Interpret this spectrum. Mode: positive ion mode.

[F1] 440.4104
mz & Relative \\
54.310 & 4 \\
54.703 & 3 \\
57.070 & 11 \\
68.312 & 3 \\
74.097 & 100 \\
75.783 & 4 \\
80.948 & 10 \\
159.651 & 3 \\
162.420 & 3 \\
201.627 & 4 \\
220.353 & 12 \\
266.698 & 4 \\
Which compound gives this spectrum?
Ion formula probably C27H54NO3+. (p = 0.89). RT 5.4 min.
Peak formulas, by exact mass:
- 57.070 C4H9+
- 74.097 C4H12N+

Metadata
Organism or sample type: Bacillus subtilis
Study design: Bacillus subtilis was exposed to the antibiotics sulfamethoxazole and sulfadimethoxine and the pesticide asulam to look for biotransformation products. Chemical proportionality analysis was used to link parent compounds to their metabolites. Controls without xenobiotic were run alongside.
Treatment: untreated control
Project: ChemProp2-Xenobiotic Metabolism
